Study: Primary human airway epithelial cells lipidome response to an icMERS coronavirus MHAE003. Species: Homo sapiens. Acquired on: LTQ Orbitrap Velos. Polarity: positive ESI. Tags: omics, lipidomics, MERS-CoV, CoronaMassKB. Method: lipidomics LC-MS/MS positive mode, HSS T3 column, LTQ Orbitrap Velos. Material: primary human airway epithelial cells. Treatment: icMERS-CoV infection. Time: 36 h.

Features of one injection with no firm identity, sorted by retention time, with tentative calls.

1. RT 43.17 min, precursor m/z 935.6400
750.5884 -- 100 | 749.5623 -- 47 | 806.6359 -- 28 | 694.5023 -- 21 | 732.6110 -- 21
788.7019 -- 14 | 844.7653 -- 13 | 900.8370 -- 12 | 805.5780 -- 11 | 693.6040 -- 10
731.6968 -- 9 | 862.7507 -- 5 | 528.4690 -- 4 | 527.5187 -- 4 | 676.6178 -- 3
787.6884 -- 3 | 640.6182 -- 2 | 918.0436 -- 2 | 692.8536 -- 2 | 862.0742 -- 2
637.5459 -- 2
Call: Best ion formula, uncertain: C56H88NO10+. The selected precursor is its M+1 isotope peak. (p = 0.74)

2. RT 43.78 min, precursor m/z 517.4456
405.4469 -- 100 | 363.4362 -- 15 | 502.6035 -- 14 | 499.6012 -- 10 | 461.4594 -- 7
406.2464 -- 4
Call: Formula candidates: C30H61O6+, score 0.22.

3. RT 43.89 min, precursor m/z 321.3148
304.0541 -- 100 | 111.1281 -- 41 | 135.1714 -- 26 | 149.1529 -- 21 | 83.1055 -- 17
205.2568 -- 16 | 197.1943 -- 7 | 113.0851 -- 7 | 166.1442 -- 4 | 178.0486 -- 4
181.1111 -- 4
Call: The ion is C22H41O+. This scan alone may not settle the call. Much of the strong signal is not assigned to this ion.

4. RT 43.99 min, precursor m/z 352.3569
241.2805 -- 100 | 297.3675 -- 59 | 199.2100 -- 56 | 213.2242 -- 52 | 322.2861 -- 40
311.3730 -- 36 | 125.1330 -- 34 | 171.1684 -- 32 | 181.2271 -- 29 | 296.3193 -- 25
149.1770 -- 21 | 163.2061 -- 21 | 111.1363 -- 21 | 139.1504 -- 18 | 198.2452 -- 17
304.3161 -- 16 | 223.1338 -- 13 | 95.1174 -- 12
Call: The ion is C23H46NO+. This scan alone may not settle the call. Much of the strong signal is not assigned to this ion.

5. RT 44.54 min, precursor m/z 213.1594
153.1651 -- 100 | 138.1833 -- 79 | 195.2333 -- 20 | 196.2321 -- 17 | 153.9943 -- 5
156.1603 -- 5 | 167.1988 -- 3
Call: The ion is C11H21N2O2+. This scan alone may not settle the call. Much of the strong signal is not assigned to this ion.

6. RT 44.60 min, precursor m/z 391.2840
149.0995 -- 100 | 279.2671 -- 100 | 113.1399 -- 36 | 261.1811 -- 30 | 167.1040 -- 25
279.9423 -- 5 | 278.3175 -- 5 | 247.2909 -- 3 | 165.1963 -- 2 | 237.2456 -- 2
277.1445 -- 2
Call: Best ion formula, uncertain: C24H39O4+. Much of the strong signal is not assigned to this ion.

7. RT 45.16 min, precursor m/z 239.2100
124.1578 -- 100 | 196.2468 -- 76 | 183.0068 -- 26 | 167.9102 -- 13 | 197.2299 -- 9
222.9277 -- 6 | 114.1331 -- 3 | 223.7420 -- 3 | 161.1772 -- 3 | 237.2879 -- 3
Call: The ion is C14H27N2O+. This scan alone may not settle the call. Much of the strong signal is not assigned to this ion.

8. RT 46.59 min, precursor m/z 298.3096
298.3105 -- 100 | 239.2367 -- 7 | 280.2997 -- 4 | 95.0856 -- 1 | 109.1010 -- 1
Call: C19H40NO+; most likely C19H39NO as [M+H]+. No structure assigned. (p = 0.89).
Peaks:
95.0856 = C7H11+
109.1010 = C8H13+
239.2367 = C16H31O+ (loss of C3H9N)
280.2997 = C19H38N+ (loss of H2O)
298.3105 = C19H40NO+ (precursor)

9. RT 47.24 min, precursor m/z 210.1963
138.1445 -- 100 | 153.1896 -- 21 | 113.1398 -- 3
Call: The ion is C12H24N3+. This scan alone may not settle the call. Much of the strong signal is not assigned to this ion.

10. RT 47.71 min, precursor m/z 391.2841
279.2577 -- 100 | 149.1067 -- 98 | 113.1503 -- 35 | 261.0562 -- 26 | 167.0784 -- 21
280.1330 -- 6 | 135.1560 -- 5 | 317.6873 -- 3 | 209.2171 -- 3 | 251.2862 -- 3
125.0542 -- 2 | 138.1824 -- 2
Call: Best ion formula, uncertain: C24H39O4+. This scan alone may not settle the call. Much of the strong signal is not assigned to this ion.

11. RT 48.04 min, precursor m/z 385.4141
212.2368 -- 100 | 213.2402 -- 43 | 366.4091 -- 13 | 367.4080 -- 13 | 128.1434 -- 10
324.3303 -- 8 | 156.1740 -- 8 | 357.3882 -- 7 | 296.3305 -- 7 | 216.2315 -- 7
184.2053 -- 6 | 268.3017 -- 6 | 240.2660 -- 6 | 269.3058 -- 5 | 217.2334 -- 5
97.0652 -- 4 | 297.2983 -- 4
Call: Fragments with one fitting formula: 156.1740 C10H22N+, 128.1434 C8H18N+.

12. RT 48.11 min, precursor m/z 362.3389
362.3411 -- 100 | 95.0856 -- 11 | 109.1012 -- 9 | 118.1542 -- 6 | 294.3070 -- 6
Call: Best ion formula, uncertain: C24H44NO+. (p = 0.54).
Peaks:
95.0856 = C7H11+
109.1012 = C8H13+
362.3411 = C24H44NO+ (precursor)

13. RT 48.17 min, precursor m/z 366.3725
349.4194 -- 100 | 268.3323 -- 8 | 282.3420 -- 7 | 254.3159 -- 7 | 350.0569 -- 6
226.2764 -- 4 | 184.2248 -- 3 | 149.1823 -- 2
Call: The ion is C24H48NO+. This scan alone may not settle the call. Much of the strong signal is not assigned to this ion.

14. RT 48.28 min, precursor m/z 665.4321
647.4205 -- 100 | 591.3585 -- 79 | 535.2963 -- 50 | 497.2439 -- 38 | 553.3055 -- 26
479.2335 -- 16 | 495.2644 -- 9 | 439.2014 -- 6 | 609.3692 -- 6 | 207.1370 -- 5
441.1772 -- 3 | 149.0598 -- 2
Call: Losses from the precursor: H2O to 647.4205. Formula candidates: C43H57N2O4+, score 0.10.

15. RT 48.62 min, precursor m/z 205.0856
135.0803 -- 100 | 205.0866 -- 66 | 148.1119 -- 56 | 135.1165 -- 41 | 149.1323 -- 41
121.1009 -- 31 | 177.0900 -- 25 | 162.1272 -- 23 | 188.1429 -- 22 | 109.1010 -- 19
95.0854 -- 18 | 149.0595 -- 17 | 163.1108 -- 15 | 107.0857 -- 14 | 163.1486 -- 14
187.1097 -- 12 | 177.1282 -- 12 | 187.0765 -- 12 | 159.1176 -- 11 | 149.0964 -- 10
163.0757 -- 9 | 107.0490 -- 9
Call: The ion is C12H13O3+.

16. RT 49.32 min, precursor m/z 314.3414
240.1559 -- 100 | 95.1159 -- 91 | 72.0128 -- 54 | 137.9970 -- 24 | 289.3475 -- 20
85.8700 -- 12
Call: Best ion formula, uncertain: C20H44NO+. This scan alone may not settle the call. Much of the strong signal is not assigned to this ion.

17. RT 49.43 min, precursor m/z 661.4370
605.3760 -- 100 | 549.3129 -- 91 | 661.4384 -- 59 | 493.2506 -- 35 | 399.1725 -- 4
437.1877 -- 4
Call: Losses from the precursor: C4H8 to 605.3760. Formula candidates: C42H62O4P+, score 0.21.

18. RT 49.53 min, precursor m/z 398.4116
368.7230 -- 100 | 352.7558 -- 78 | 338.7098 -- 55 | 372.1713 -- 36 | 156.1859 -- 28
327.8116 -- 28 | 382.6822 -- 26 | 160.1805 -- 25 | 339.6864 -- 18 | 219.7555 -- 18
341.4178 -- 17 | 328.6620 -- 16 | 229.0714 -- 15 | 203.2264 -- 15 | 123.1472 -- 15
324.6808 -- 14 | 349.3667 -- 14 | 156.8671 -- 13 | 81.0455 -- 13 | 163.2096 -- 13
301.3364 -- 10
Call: Fragments with one fitting formula: 160.1805 C8H22N3+, 81.0455 C4H5N2+.

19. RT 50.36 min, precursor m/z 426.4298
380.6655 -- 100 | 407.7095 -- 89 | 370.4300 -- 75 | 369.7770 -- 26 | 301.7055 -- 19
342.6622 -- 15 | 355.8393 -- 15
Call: The ion is C27H56NO2+. This scan alone may not settle the call. Much of the strong signal is not assigned to this ion.

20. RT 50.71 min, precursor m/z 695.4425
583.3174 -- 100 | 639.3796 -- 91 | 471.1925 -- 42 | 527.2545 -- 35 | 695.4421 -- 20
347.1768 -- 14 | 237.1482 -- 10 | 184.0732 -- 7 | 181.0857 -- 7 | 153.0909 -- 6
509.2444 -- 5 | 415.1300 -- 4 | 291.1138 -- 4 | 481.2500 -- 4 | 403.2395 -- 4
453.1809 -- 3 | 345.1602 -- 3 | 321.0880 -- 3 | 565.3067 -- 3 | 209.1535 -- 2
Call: Losses from the precursor: C4H8 to 639.3796. Formula candidates: C42H64O6P+, score 0.09.

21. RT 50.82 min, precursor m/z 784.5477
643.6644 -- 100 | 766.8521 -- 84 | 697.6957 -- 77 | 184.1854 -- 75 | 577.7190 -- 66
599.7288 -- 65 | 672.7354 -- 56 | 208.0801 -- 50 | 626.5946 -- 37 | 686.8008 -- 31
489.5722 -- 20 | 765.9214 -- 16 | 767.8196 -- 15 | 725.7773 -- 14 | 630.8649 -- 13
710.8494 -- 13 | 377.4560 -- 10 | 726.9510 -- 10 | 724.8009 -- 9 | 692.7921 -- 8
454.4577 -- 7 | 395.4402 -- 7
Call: The ion is C43H79NO9P+. This scan alone may not settle the call. Much of the strong signal is not assigned to this ion.

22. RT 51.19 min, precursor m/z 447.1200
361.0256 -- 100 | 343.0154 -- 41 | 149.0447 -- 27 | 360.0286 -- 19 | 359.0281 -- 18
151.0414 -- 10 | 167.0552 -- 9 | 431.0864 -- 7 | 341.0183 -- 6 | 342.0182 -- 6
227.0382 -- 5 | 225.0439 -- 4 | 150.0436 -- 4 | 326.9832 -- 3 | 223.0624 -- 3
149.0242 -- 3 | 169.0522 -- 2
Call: Not annotated.
